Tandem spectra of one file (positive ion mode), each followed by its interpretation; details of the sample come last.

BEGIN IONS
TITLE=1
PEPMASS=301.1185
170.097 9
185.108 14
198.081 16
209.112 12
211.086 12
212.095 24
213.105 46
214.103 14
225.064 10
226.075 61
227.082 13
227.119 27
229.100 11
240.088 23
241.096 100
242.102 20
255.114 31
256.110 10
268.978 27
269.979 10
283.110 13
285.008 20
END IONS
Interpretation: Ion formula C16H17N2O4+; adduct and structure open. A better scan would help confirm this. Elutes at 3.7 min.

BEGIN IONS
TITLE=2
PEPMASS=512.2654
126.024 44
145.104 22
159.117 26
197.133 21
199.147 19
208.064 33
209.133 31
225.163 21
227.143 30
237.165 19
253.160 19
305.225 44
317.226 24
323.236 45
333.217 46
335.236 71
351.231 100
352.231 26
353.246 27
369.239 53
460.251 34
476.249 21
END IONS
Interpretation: Ion C26H42NO7S+, likely [M+H]+ of C26H41NO7S; structure open. Confidence 0.74. Elutes at 3.7 min.
Peak formulas, by exact mass: m/z 145.104 C8H17S+ | m/z 159.117 C12H15+ | m/z 197.133 C15H17+ | m/z 199.147 C15H19+ | m/z 208.064 C7H14NO4S+ | m/z 209.133 C16H17+ | m/z 227.143 C16H19O+ | m/z 253.160 C18H21O+ | m/z 305.225 C23H29+ | m/z 317.226 C24H29+ loss of C2H13NO7S | m/z 323.236 C23H31O+ loss of C3H11NO6S | m/z 335.236 C24H31O+ loss of C2H11NO6S | m/z 351.231 C24H31O2+ loss of C2H11NO5S | m/z 352.231 C20H34NO2S+ loss of C6H8O5 | m/z 353.246 C24H33O2+ loss of C2H9NO5S
Chance of each structure for C26H41NO7S [M+H]+: CC(CCC(=O)NCCS(=O)(=O)O)C1CCC2C3C(=O)CC4CC(O)CCC4(C)C3CC(=O)C12C (in silico): 0.13 | other: 0.87

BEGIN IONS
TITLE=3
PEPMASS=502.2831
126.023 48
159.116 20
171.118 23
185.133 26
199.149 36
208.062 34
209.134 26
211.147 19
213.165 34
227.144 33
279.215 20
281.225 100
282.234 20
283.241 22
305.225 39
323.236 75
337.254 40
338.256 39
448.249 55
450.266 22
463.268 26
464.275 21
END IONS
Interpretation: Ion formula C25H44NO7S+; adduct and structure open. Elutes at 3.7 min.

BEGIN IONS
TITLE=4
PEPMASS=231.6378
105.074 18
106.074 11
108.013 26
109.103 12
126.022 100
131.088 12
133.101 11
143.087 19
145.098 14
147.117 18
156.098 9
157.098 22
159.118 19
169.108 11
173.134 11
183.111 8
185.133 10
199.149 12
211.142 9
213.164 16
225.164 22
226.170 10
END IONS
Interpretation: Unknown. Elutes at 4.0 min.

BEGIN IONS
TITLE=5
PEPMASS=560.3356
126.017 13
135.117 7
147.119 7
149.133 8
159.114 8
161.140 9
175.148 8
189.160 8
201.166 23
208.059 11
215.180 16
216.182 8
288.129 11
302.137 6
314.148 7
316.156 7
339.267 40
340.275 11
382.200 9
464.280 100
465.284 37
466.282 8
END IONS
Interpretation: By mass alone: 161.140 C6H17N4O+, 135.117 C10H15+. Elutes at 4.5 min.

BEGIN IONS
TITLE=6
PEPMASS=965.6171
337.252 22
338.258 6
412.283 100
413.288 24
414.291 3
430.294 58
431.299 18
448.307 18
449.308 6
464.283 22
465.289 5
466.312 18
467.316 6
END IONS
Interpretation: Ion C54H93O10S2+, likely [2M+H]+ of C27H46O5S; structure open. This ion alone may not settle the call. Confidence 0.73. Elutes at 4.5 min.
Peak formulas, by exact mass: m/z 337.252 C24H33O+

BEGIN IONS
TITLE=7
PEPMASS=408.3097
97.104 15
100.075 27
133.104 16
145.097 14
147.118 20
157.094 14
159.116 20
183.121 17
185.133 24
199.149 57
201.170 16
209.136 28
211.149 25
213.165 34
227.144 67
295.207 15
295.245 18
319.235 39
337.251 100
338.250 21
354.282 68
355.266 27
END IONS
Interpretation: Ion C24H42NO4+, likely [M+H]+ of C24H41NO4; structure open. Elutes at 4.6 min.

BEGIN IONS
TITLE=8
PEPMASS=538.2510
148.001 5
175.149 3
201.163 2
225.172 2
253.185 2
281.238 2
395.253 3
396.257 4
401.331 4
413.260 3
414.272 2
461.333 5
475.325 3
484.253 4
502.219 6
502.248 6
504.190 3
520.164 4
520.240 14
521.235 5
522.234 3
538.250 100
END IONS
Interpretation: No annotation. Elutes at 4.6 min.

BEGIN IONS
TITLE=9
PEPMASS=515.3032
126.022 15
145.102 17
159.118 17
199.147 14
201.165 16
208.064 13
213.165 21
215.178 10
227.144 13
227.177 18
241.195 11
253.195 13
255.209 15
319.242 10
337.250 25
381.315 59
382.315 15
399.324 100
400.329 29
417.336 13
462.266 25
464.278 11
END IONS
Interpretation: Ion formula C27H47O7S+; adduct and structure open. A better scan would help confirm this. Elutes at 4.8 min.

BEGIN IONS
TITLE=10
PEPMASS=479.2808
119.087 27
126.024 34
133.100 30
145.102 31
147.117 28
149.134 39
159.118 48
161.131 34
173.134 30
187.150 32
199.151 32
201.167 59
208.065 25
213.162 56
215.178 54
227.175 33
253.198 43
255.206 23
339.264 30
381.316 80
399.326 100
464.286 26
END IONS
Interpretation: Best ion formula, uncertain: C27H43O5S+. This ion alone may not settle the call. Elutes at 4.8 min.

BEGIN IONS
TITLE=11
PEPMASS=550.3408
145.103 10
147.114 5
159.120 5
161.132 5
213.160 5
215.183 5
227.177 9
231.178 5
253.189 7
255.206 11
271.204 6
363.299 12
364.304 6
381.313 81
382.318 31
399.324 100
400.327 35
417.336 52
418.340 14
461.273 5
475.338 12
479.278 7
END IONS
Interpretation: Ion formula C27H52NO8S+; adduct and structure open. A better scan would help confirm this. Elutes at 4.8 min.

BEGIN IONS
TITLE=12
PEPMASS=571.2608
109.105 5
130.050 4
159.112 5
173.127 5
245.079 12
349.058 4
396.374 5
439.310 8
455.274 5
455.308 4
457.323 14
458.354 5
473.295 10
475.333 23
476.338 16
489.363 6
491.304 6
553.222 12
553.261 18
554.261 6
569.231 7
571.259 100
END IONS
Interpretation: Losses from the precursor: SO3 to 491.304. By mass alone: 130.050 C5H8NO3+. Elutes at 4.9 min.

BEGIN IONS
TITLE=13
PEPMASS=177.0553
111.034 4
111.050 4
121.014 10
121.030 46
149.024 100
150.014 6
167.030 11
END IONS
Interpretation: Best ion formula, uncertain: C10H9O3+. A better scan would help confirm this. Confidence 0.86. Elutes at 4.9 min.
Peak formulas, by exact mass: m/z 149.024 C8H5O3+ loss of C2H4
Chance of each structure for C10H10O4 [M+H-H2O]+: Monoethyl phthalate, CCOC(=O)c1ccccc1C(=O)O: 0.48 | other: 0.52

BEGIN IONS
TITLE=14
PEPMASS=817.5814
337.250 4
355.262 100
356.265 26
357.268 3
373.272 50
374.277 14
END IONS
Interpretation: Ion formula C48H81O10+; adduct and structure open. Elutes at 5.0 min.

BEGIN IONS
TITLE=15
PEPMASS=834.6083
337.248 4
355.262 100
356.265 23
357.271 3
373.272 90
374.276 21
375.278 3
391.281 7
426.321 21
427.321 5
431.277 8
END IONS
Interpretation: Ion formula C48H84NO10+; adduct and structure open. Elutes at 5.0 min.

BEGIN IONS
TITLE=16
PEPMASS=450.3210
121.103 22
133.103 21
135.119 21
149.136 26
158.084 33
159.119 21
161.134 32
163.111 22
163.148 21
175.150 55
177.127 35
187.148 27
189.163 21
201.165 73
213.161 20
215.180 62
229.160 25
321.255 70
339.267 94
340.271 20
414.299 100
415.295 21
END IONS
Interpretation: Ion formula C26H44NO5+; adduct and structure open. A better scan would help confirm this. Elutes at 5.0 min.

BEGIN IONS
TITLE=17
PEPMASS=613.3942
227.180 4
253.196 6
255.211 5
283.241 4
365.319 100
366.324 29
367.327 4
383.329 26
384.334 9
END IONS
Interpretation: Ion C33H57O10+, likely [M+H]+ of C33H56O10; structure open. Some main peaks are unassigned, so the spectrum may be mixed. Elutes at 5.0 min.

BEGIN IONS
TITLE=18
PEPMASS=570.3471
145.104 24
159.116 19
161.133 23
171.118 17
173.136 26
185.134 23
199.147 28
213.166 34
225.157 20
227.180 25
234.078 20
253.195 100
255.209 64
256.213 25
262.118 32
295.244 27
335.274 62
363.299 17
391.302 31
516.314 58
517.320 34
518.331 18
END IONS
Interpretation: Ion C30H52NO7S+, likely [M+H]+ of C30H51NO7S; structure open. Elutes at 5.0 min.

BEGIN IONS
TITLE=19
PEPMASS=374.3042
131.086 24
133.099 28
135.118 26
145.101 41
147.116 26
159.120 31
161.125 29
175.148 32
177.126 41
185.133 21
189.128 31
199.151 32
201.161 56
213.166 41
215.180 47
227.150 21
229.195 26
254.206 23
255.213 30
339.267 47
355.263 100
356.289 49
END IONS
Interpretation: Ion formula C24H40NO2+; adduct and structure open. A better scan would help confirm this. Elutes at 5.1 min.

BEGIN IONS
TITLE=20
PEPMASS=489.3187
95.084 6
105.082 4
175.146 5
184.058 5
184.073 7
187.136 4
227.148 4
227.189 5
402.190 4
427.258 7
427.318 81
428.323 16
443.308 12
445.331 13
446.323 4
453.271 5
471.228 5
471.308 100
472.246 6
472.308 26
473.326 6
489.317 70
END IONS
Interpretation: Ion C27H46NaO6+, likely [M+Na]+ of C27H46O6; structure open. A better scan would help confirm this. Confidence 0.87. Elutes at 5.2 min.
Peak formulas, by exact mass: m/z 427.318 C26H44NaO3+ loss of CH2O3 | m/z 445.331 C26H46NaO4+ loss of CO2 | m/z 471.308 C27H44NaO5+ loss of H2O | m/z 489.317 C27H46NaO6+ (precursor)

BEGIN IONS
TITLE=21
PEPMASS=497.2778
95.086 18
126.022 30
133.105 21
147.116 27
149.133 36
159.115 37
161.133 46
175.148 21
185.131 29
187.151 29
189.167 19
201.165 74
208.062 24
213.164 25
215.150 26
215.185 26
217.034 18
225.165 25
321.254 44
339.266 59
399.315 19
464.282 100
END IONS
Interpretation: By mass alone: 161.133 C12H17+, 149.133 C11H17+, 95.086 C7H11+. Elutes at 5.2 min.

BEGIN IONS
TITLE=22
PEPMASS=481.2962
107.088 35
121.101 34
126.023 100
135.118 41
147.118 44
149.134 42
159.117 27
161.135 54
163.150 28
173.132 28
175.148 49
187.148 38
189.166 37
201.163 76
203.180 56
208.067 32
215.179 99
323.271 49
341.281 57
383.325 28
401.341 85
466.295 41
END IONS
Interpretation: Ion C27H45O5S+, likely [M+H-2H2O]+ of C27H48O7S; structure open. A better scan would help confirm this. Confidence 0.73. Elutes at 5.2 min.
Peak formulas, by exact mass: m/z 121.101 C9H13+ | m/z 147.118 C11H15+ | m/z 159.117 C12H15+ | m/z 173.132 C13H17+ | m/z 175.148 C13H19+ | m/z 187.148 C14H19+ | m/z 201.163 C15H21+ | m/z 203.180 C15H23+ | m/z 215.179 C16H23+ | m/z 401.341 C27H45O2+ loss of SO3

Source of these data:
Source given for the study: animalia
MS platform: maXis
Preparation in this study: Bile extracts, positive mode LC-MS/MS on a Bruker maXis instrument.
Material: bile
Method: positive mode LC-MS/MS, maXis
Study: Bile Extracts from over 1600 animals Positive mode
